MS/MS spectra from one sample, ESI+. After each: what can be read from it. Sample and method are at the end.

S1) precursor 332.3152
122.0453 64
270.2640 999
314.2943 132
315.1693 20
Ion formula probably C19H42NO3+. This scan alone may not settle the call. Much of the strong signal is not assigned to this ion. RT 6.7 min.

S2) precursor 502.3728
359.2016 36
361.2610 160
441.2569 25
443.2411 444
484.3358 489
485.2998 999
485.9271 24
Ion formula C27H52NO7+; adduct and structure open. This scan alone may not settle the call. Much of the strong signal is not assigned to this ion. RT 6.8 min.

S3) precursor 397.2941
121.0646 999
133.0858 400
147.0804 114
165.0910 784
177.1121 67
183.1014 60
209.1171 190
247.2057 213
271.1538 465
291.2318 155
[M+H]+ of C23H40O5; a weak lead is nonoxynol 4, CCCCCCCCCc1ccc(OCCOCCOCCOCCO)cc1 or something close to it. Confidence 0.50. RT 6.9 min.
Chance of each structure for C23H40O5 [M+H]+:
nonoxynol 4, CCCCCCCCCc1ccc(OCCOCCOCCOCCO)cc1: 0.08
CCCCCCC(C)(C)c1ccc(OCCOCCOCCOCCO)cc1: 0.06
something else: 0.86
Annotated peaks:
m/z 291.2318 C19H31O2+ (C4H10O3 lost)
m/z 271.1538 C14H23O5+ (C9H18 lost)
m/z 247.2057 C17H27O+ (C6H14O4 lost)
m/z 209.1171 C12H17O3+ (C11H24O2 lost)
m/z 183.1014 C10H15O3+
m/z 165.0910 C10H13O2+
m/z 147.0804 C10H11O+
m/z 121.0646 C8H9O+

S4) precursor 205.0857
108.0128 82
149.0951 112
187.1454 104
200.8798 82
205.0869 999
Ion formula probably C12H13O3+. This scan alone may not settle the call. RT 7.0 min.

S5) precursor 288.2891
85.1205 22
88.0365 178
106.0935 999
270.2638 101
Ion formula C17H38NO2+; adduct and structure open. Much of the strong signal is not assigned to this ion. RT 7.1 min.

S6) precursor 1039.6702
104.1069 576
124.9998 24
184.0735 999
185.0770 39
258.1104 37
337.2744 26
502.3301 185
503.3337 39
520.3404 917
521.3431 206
Ion formula probably C52H101N2O14P2+. Confidence 0.84. RT 6.7 min.
Annotated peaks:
m/z 184.0735 C5H15NO4P+
m/z 104.1069 C5H14NO+

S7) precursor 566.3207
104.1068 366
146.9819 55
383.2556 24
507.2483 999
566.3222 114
Likely the lipid LPC 20:4 (C28H50NO7P, [M+Na]+). Confidence 0.89. RT 6.6 min.
Annotated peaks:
m/z 566.3222 precursor
m/z 507.2483 C25H41NaO7P+ (C3H9N lost)
m/z 146.9819 C2H5NaO4P+
m/z 104.1068 C5H14NO+

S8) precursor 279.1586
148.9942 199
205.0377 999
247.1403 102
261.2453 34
Ion formula probably C16H23O4+. Much of the strong signal is not assigned to this ion. RT 6.8 min.

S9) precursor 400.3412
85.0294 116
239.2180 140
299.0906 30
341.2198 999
Ion formula probably C23H46NO4+. Much of the strong signal is not assigned to this ion. RT 7.1 min.

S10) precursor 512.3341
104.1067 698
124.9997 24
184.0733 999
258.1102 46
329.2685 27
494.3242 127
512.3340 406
Tentatively the lipid LPC 16:0;O (C24H50NO8P, [M+H]+). Confidence 0.99. RT 6.6 min.
Annotated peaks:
m/z 512.3340 precursor
m/z 494.3242 C24H49NO7P+ (H2O lost)
m/z 258.1102 C8H21NO6P+
m/z 184.0733 C5H15NO4P+
m/z 104.1067 C5H14NO+

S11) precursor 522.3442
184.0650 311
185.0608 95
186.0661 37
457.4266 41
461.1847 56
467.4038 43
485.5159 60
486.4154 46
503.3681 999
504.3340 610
Ion formula probably C26H51NO7P+. What was isolated is the M+2 isotope of that ion. RT 6.9 min.

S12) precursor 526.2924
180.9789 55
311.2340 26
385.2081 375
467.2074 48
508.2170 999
Ion formula C27H45NO7P+; adduct and structure open. This scan alone may not settle the call. Much of the strong signal is not assigned to this ion. RT 6.7 min.

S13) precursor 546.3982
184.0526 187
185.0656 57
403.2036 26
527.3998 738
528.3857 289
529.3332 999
Ion formula probably C29H56NO8+. This scan alone may not settle the call. Much of the strong signal is not assigned to this ion. RT 6.7 min.

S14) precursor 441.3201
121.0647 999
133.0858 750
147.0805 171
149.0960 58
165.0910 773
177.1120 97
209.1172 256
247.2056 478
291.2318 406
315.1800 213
[M+H]+ of C25H44O6; a weak lead is CCCCCCCCCc1ccc(OCCOCCOCCOCCOCCO)cc1 or something close to it. Confidence 0.52. RT 6.8 min.
Chance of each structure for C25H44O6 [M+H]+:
CCCCCCCCCc1ccc(OCCOCCOCCOCCOCCO)cc1: 0.21
CCCCCCC(C)(C)c1ccc(OCCOCCOCCOCCOCCO)cc1: 0.09
CCC(C)CCC(CC)c1ccc(OCCOCCOCCOCCOCCO)cc1: 0.04
something else: 0.66
Annotated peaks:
m/z 315.1800 C16H27O6+ (C9H18 lost)
m/z 291.2318 C19H31O2+ (C6H14O4 lost)
m/z 247.2056 C17H27O+ (C8H18O5 lost)
m/z 209.1172 C12H17O3+
m/z 165.0910 C10H13O2+
m/z 149.0960 C10H13O+
m/z 147.0805 C10H11O+
m/z 121.0647 C8H9O+

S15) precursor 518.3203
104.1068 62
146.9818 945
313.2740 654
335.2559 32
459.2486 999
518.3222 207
Tentatively the lipid LPC 16:0 (C24H50NO7P, [M+Na]+). Confidence 0.64. RT 7.2 min.
Annotated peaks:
m/z 518.3222 precursor
m/z 459.2486 C21H41NaO7P+ (C3H9N lost)
m/z 313.2740 C19H37O3+
m/z 146.9818 C2H5NaO4P+
m/z 104.1068 C5H14NO+

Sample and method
Sample origin: Homo sapiens
Study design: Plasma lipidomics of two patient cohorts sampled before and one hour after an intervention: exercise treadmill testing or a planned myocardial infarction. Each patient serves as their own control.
This injection: extract: modified Folch chloroform/methanol; material: plasma; method: LC-MS positive mode, Orbitrap Velos, CSH column
Project: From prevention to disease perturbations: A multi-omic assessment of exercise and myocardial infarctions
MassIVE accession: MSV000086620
